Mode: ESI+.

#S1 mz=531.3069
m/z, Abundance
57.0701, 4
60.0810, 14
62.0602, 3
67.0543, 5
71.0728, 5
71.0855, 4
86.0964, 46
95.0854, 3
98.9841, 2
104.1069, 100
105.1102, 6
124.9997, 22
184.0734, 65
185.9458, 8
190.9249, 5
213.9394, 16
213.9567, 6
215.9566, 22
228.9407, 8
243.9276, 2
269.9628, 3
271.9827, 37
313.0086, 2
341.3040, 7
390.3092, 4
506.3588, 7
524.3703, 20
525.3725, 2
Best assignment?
Low-mass fragments fit 104.1069 C5H14NO+, 86.0964 C5H12N+, 60.0810 C3H10N+. No confident formula. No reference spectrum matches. Retention 3.1 min.

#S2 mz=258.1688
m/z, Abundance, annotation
55.0547, 4, C4H7+
60.0560, 3, 
60.0810, 4, 
69.0699, 8, C5H9+
70.0651, 64, 
71.0269, 4, 
72.0808, 68, 
74.0601, 4, 
84.0445, 28, 
84.0807, 44, 
86.0964, 94, 
98.9845, 3, 
104.1070, 100, 
110.0713, 4, 
112.0868, 5, 
116.0705, 11, 
120.0805, 4, 
124.9996, 19, 
126.0661, 4, 
129.1021, 13, 
130.0863, 5, 
143.1181, 13, 
147.1126, 9, 
158.0916, 4, 
175.1189, 21, 
184.0735, 9, 
197.1282, 5, 
234.9518, 8, 
Which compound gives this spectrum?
Ion formula probably C13H24NO4+. This spectrum alone may not be enough to confirm it. Retention 1.7 min.

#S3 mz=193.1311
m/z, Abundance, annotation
60.0446, 21, C2H6NO+
60.0558, 12, 
67.0543, 13, C5H7+
69.0699, 15, C5H9+
70.0652, 100, C4H8N+
72.0808, 9, C4H10N+
81.0699, 10, C6H9+
84.0443, 9, C4H6NO+
84.0809, 17, C5H10N+
86.0964, 91, C5H12N+
90.9476, 8, 
91.0542, 13, C7H7+
93.0699, 8, C7H9+
105.0700, 13, C8H9+
107.9598, 63, 
110.0714, 17, 
116.0703, 8, 
120.0805, 8, C8H10N+
133.1010, 13, 
146.0270, 14, 
147.0636, 9, 
147.0999, 10, 
147.1160, 8, 
151.9497, 20, 
164.9844, 30, 
165.1021, 11, 
175.1191, 38, 
193.1342, 24, 
Which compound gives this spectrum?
C9H18N2NaO+; most likely C9H18N2O as [M+Na]+. No structure assigned. Another ion of the same compound would help confirm this. Retention 0.6 min.

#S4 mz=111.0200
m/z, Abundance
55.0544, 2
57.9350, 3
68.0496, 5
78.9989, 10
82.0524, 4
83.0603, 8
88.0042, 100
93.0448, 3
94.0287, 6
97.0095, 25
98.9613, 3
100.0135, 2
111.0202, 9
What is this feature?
No confident formula. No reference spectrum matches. Retention 2.6 min.

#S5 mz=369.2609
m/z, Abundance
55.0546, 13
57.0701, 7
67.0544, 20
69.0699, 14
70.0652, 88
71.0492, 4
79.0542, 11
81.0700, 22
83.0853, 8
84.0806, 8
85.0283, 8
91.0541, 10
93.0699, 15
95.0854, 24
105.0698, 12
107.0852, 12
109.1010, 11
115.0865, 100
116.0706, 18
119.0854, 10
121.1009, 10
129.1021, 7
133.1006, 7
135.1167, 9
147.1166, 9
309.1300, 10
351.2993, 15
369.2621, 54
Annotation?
Low-mass fragments fit 147.1166 C11H15+, 135.1167 C10H15+, 133.1006 C10H13+, 129.1021 C6H13N2O+, 121.1009 C9H13+, 119.0854 C9H11+, 116.0706 C5H10NO2+, 115.0865 C5H11N2O+, 109.1010 C8H13+, 107.0852 C8H11+, 105.0698 C8H9+, 95.0854 C7H11+, 93.0699 C7H9+, 91.0541 C7H7+, 85.0283 C4H5O2+, 84.0806 C5H10N+, 83.0853 C6H11+, 81.0700 C6H9+, 79.0542 C6H7+, 70.0652 C4H8N+, 69.0699 C5H9+, 67.0544 C5H7+, 57.0701 C4H9+, 55.0546 C4H7+. Candidate ion formulas, none certain: C17H33N6O3+, score 0.10. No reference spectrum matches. Retention 2.7 min.

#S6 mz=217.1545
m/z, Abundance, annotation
55.0546, 29, C4H7+
58.0655, 24, C3H8N+
67.0544, 24, C5H7+
69.0700, 22, C5H9+
70.0652, 34, C4H8N+
72.0808, 100, C4H10N+
73.0285, 27, C3H5O2+
81.0698, 13, C6H9+
83.0490, 21, C5H7O+
84.0444, 32, C4H6NO+
84.0808, 12, C5H10N+
86.0964, 32, C5H12N+
87.0440, 23, C4H7O2+
91.0540, 66, C7H7+
93.0698, 21, C7H9+
95.0855, 29, C7H11+
105.0697, 42, C8H9+
111.0439, 27, C6H7O2+
112.0757, 23, C6H10NO+
119.0853, 31, C9H11+
133.1013, 25, 
143.0858, 22, 
144.0808, 13, 
146.0607, 14, 
155.0701, 22, 
173.0816, 19, 
199.0138, 22, 
217.1544, 59, C10H21N2O3+ precursor
What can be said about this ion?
C10H21N2O3+; most likely C10H20N2O3 as [M+H]+. No structure assigned. A better scan would help confirm this. Retention 0.2 min.

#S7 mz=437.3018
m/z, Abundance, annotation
55.0545, 7, C4H7+
57.0337, 6, C3H5O+
57.0701, 7, C4H9+
67.0543, 4, 
69.0699, 11, C5H9+
71.0855, 4, 
75.0441, 3, 
81.0698, 5, C6H9+
83.0855, 9, C6H11+
85.1011, 2, 
95.0855, 5, C7H11+
97.1011, 11, C7H13+
109.1011, 3, 
111.1167, 5, C8H15+
112.9997, 100, CH6O4P+
169.0259, 44, C4H10O5P+
What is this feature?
C22H46O6P+; most likely C22H45O6P as [M+H]+. No structure assigned. Class: Glycerophospholipids. Retention 3.4 min.
Structure candidates for C22H45O6P [M+H]+, most likely first: CCCCCCCCC=CCCCCCCCCOCC(O)COP(=O)(O)OC (in silico) (18%); not listed (82%)

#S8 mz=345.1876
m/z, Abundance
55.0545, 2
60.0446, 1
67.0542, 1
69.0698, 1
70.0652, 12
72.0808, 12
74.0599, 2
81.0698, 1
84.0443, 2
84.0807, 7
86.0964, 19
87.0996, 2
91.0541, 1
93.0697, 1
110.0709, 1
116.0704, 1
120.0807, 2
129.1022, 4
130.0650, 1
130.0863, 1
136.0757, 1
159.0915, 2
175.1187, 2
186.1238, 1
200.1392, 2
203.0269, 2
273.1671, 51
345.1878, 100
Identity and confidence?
Low-mass fragments fit 129.1022 C6H13N2O+, 86.0964 C5H12N+, 84.0807 C5H10N+, 72.0808 C4H10N+, 70.0652 C4H8N+. Candidate ion formulas, none certain: C13H25N6O5+, score 0.37. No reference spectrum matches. Retention 2.5 min.

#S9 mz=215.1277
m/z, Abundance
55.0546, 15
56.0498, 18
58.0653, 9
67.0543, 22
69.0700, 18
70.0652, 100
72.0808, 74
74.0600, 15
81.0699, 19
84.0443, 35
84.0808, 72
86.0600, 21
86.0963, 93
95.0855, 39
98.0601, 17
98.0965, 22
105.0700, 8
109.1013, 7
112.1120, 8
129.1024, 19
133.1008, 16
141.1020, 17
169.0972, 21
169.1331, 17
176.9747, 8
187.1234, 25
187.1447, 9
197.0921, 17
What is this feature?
Neutral losses: C6H10O4 to 69.0700. Low-mass fragments fit 169.0972 C8H13N2O2+, 141.1020 C7H13N2O+, 112.1120 C7H14N+, 109.1013 C8H13+, 98.0965 C6H12N+, 95.0855 C7H11+, 86.0963 C5H12N+, 84.0808 C5H10N+, 81.0699 C6H9+, 72.0808 C4H10N+, 70.0652 C4H8N+, 69.0700 C5H9+, 67.0543 C5H7+, 58.0653 C3H8N+, 56.0498 C3H6N+, 55.0546 C4H7+. No confident formula. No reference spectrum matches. Retention 1.5 min.

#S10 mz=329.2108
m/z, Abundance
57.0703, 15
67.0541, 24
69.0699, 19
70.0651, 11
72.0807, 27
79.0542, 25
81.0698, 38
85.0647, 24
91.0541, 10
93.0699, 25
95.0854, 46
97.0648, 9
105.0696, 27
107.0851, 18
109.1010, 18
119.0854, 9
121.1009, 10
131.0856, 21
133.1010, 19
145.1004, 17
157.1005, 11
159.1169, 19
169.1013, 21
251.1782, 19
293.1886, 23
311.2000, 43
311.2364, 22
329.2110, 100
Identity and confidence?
Neutral losses: H2O to 311.2000. Low-mass fragments fit 169.1013 C13H13+, 159.1169 C12H15+, 157.1005 C12H13+, 133.1010 C10H13+, 131.0856 C10H11+, 121.1009 C9H13+, 119.0854 C9H11+, 109.1010 C8H13+, 107.0851 C8H11+, 105.0696 C8H9+, 97.0648 C6H9O+, 95.0854 C7H11+, 93.0699 C7H9+, 91.0541 C7H7+, 85.0647 C5H9O+, 81.0698 C6H9+, 79.0542 C6H7+, 72.0807 C4H10N+, 70.0651 C4H8N+, 69.0699 C5H9+, 67.0541 C5H7+, 57.0703 C4H9+. No confident formula. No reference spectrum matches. Retention 0.1 min.

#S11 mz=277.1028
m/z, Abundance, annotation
56.0498, 5, C3H6N+
60.0446, 6, C2H6NO+
62.9820, 3, 
70.0651, 9, C4H8N+
72.0808, 6, C4H10N+
84.0443, 100, C4H6NO+
84.0807, 27, C5H10N+
85.0285, 3, 
85.0476, 3, 
85.0840, 4, 
102.0549, 23, C4H8NO2+ (*CCC(N)C(=O)O)
104.1068, 6, C5H14NO+
110.0710, 4, 
120.0807, 8, C8H10N+
121.0836, 3, 
124.9370, 3, 
129.1022, 6, C6H13N2O+
130.0498, 40, C5H8NO3+ (*C(=O)CCC(N)C(=O)O)
130.0862, 5, C6H12NO2+
148.0603, 52, C5H10NO4+ (*NC(CCC(=O)O)C(=O)O)
156.9637, 4, 
164.9299, 36, 
168.0654, 6, C8H10NO3+
178.9457, 9, 
206.1170, 4, 
214.0707, 6, C9H12NO5+
259.0923, 4, 
260.0759, 5, C10H14NO7+
What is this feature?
Likely .gamma.-Glutamyl-L-glutamic Acid, NC(CCC(=O)NC(CCC(=O)O)C(=O)O)C(=O)O (C10H16N2O7, [M+H]+). Class: Carboxylic acids and derivatives. Retention 0.4 min.
Structure candidates for C10H16N2O7 [M+H]+, most likely first: .gamma.-Glutamyl-L-glutamic Acid, NC(CCC(=O)NC(CCC(=O)O)C(=O)O)C(=O)O (77%); Glu-glu, NC(CCC(=O)O)C(=O)NC(CCC(=O)O)C(=O)O (5%); not listed (18%)

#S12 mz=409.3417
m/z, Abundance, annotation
55.0545, 5, C4H7+
57.0338, 6, C3H5O+
57.0701, 5, C4H9+
67.0543, 9, C5H7+
69.0699, 7, C5H9+
71.0855, 3, 
79.0541, 2, 
81.0699, 10, C6H9+
83.0855, 6, C6H11+
84.0807, 100, C5H10N+
93.0697, 3, 
95.0854, 8, C7H11+
97.1011, 4, C7H13+
107.0854, 2, 
109.1011, 3, 
112.9997, 59, 
121.1010, 2, 
129.1021, 30, C6H13N2O+
130.0862, 23, C6H12NO2+
147.1127, 8, C6H15N2O2+
169.0259, 41, 
409.3432, 59, C24H45N2O3+ precursor
Annotation?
Likely the lipid FA 18:2 amide of lysine (C24H44N2O3, [M+H]+). Retention 2.8 min.

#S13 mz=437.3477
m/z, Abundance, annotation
55.0545, 5, C4H7+
57.0701, 10, C4H9+
60.0558, 7, 
62.0602, 4, C2H8NO+
67.0543, 10, C5H7+
69.0699, 5, C5H9+
70.0651, 51, C4H8N+
71.0492, 3, C4H7O+
72.0807, 6, C4H10N+
81.0698, 11, C6H9+
83.0853, 4, C6H11+
93.0698, 3, C7H9+
95.0854, 9, C7H11+
97.1011, 3, C7H13+
109.1010, 4, C8H13+
112.0868, 14, C5H10N3+
112.9997, 22, 
115.0865, 7, C5H11N2O+
116.0705, 19, C5H10NO2+
130.0974, 5, C5H12N3O+
158.0923, 22, C6H12N3O2+
169.0258, 6, 
175.1188, 13, C6H15N4O2+
209.1283, 4, C11H17N2O2+
302.1859, 5, 
376.2589, 55, 
378.2999, 4, C23H40NO3+
437.3483, 100, C24H45N4O3+ precursor
Identity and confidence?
Tentatively the lipid FA 18:2 amide of arginine (C24H44N4O3, [M+H]+). Retention 2.8 min.

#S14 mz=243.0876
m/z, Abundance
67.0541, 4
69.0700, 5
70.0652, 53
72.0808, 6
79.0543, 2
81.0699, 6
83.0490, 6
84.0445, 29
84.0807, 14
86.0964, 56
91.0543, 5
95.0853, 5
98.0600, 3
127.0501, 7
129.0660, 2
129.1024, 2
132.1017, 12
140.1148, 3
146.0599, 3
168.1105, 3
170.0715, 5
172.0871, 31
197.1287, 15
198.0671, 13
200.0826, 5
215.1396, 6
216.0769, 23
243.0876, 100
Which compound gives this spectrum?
Likely lumichrome, Cc1cc2nc3[nH]c(=O)[nH]c(=O)c3nc2cc1C (C12H10N4O2, [M+H]+). Retention 2.4 min.

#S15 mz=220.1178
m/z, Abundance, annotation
56.9651, 8, 
57.0702, 9, C4H9+
67.0544, 9, C5H7+
70.0288, 11, C3H4NO+
70.0652, 7, C4H8N+
72.0444, 15, C3H6NO+
72.0808, 14, C4H10N+
84.0445, 7, C4H6NO+
84.0806, 15, C5H10N+
85.0648, 12, C5H9O+
86.0964, 12, C5H12N+
90.0550, 100, C3H8NO2+
91.0540, 7, C7H7+
95.0491, 8, C6H7O+
98.0238, 10, C4H4NO2+
105.0699, 14, C8H9+
116.0341, 16, C4H6NO3+ (*C(=O)NCCC(=O)O)
124.0757, 18, C7H10NO+
131.0015, 7, 
142.0861, 8, C7H12NO2+
149.0122, 8, 
174.1281, 11, 
178.9198, 13, 
184.0973, 17, C9H14NO3+
196.9313, 37, 
201.9242, 4, 
202.1074, 36, C9H16NO4+
220.1174, 44, C9H18NO5+ precursor
Identity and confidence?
Likely pantothenic acid, CC(C)(CO)C(O)C(=O)NCCC(=O)O (C9H17NO5, [M+H]+). Retention 1.8 min.
Structure candidates for C9H17NO5 [M+H]+, most likely first: pantothenic acid, CC(C)(CO)C(O)C(=O)NCCC(=O)O (82%); not listed (18%)

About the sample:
Source: Mus musculus
MS platform: Q Exactive
Time: 12 days post infection
Distance from anus: 15 cm
Setting: ileum
Treatment: uninfected control
Health: healthy
Material: small intestine tissue
Method: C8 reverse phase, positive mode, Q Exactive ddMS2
Project: Mice GIMap Small-Intestine Positive
